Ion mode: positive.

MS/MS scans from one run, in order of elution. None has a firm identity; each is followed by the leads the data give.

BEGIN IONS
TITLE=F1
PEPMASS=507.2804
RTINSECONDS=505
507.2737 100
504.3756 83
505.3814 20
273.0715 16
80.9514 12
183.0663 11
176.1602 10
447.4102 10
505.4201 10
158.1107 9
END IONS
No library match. No formula scored well.

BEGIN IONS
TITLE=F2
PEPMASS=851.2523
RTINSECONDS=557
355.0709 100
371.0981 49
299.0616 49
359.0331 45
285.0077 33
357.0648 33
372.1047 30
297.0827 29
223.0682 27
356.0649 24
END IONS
Best ion formula, uncertain: C44H44NaO16+. (p = 0.83).
Peaks:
  285.0077 = C7H9O12+
  299.0616 = C9H15O11+
  356.0649 = C20H13NaO5+•
  371.0981 = C16H19O10+
  372.1047 = C16H20O10+•

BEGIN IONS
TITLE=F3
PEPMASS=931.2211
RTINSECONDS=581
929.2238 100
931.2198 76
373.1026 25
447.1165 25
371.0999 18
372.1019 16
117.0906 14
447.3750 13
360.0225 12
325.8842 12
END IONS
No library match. No formula scored well. Small ions: 117.0906 C6H13O2+.

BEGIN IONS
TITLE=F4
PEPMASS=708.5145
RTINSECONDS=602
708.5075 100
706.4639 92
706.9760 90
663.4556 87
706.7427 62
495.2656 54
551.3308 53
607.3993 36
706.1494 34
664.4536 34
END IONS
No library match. No formula scored well. Mass differences fit C2H7N to 663.4556.
